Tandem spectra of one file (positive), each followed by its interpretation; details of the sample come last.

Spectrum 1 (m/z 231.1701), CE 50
202.182 42
126.061 41
101.981 38
86.096 886 C5H12N+
72.081 999 C4H10N+
69.070 48 C5H9+
55.054 133 C4H7+
Annotation: [M+H]+ of C11H22N2O3; a weak lead is ValylIsoleucine, CCC(C)C(NC(=O)C(N)C(C)C)C(=O)O or something close to it. Likely class: Carboxylic acids and derivatives. Confidence 0.55. It comes off at 829 s.

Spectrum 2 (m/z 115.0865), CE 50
115.087 81 C5H11N2O+ (precursor)
83.693 40
82.598 39
70.065 999 C4H8N+ loss of CH3NO
68.900 36
64.437 36
46.729 37
Annotation: Composition C5H11N2O+; not identified further. Likely class: Carboxylic acids and derivatives. This scan alone may not settle the call. Confidence 0.98. It comes off at 829 s.
Possible structures (probability): 3-aminopiperidin-2-one, NC1CCCNC1=O as [M+H]+: 0.26; Ornithine, NCCCC(N)C(=O)O as [M+H-H2O]+: 0.14; prolinamide, NC(=O)C1CCCN1 as [M+H]+: 0.04; something else: 0.56

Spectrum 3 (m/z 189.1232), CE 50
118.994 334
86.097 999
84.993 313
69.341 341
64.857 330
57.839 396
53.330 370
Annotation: Ion C8H17N2O3+, likely [M+H]+ of C8H16N2O3; structure open. Some main peaks are unassigned, so the spectrum may be mixed. It comes off at 829 s.

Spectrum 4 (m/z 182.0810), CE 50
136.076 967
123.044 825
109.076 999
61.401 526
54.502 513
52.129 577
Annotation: Composition C9H12NO3+; not identified further. Some main peaks are unassigned, so the spectrum may be mixed. It comes off at 829 s.

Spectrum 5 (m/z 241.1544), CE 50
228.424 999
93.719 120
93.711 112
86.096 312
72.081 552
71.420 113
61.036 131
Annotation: Composition C12H21N2O3+; not identified further. Some main peaks are unassigned, so the spectrum may be mixed. It comes off at 829 s.

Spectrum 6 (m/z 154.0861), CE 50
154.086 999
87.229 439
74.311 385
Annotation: Composition C8H12NO2+; not identified further. This scan alone may not settle the call. It comes off at 829 s.

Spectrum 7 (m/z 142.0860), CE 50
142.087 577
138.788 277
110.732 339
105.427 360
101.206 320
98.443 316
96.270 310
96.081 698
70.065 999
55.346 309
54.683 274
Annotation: Composition C7H12NO2+; not identified further. Some main peaks are unassigned, so the spectrum may be mixed. It comes off at 829 s.

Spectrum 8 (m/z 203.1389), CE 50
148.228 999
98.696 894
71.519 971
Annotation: Composition C9H19N2O3+; not identified further. This scan alone may not settle the call. Some main peaks are unassigned, so the spectrum may be mixed. It comes off at 830 s.

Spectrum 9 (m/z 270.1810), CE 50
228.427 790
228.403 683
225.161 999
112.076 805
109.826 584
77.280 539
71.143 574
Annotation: Composition C13H24N3O3+; not identified further. This scan alone may not settle the call. Some main peaks are unassigned, so the spectrum may be mixed. It comes off at 831 s.

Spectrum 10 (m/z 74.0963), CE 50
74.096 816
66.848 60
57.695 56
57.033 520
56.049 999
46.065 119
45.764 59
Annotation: Composition C4H12N+; not identified further. This scan alone may not settle the call. The spectrum may be mixed. It comes off at 831 s.

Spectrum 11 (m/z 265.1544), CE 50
228.433 307
228.409 513
120.081 999 C8H10N+
73.866 290
72.081 505 C4H10N+
62.382 227
Annotation: Likely Phenylalanylvaline, CC(C)C(NC(=O)C(N)Cc1ccccc1)C(=O)O or a close isomer (C14H20N2O3, [M+H]+). Likely class: Carboxylic acids and derivatives. Confidence 0.78. It comes off at 831 s.
Possible structures for C14H20N2O3 [M+H]+ (probability): Phenylalanylvaline, CC(C)C(NC(=O)C(N)Cc1ccccc1)C(=O)O: 0.78; something else: 0.22

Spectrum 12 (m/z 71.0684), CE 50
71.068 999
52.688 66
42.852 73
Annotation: Composition C4H8N+; not identified further. The selected precursor is its M+1 isotope peak. It comes off at 831 s.

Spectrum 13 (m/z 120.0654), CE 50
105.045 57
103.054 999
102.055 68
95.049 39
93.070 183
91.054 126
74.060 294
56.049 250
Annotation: Composition C4H10NO3+; not identified further. It comes off at 832 s.

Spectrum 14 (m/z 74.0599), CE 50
74.060 999 C3H8NO+ (precursor)
61.063 59
57.033 447 C3H5O+ loss of NH3
56.049 894 C3H6N+ loss of H2O
50.039 45
48.965 50
46.664 48
46.065 150 C2H8N+ loss of CO
41.103 51
Annotation: Ion C3H8NO+, likely [M+H]+ of C3H7NO; structure open. Confidence 0.89. It comes off at 832 s.
Possible structures for C3H7NO [M+H]+ (probability): Aminoacetone, CC(=O)CN: 0.39; Propanamide, CCC(N)=O: 0.09; 2-aminoprop-2-en-1-ol, C=C(N)CO: 0.03; something else: 0.49

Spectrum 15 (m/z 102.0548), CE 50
102.055 95 C4H8NO2+ (precursor)
79.595 53
56.049 999 C3H6N+ loss of CH2O2
Annotation: Composition C4H8NO2+; not identified further. This scan alone may not settle the call. Confidence 0.98. It comes off at 832 s.
Possible structures for C4H7NO2 [M+H]+ (probability): 1-methylaziridine-2-carboxylic acid, CN1CC1C(=O)O: 0.12; 2-hydroxybut-3-enamide, C=CC(O)C(N)=O: 0.06; 3-amino-2-methylacrylic acid, CC(=CN)C(=O)O: 0.04; something else: 0.78

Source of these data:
Organism or sample type: Escherichia coli
Mass spectrometer: Thermo Orbitrap Exploris 240
Time: 4 h
Material: culture supernatant
Dose: 4x MIC
Strain: clinical isolate
Project: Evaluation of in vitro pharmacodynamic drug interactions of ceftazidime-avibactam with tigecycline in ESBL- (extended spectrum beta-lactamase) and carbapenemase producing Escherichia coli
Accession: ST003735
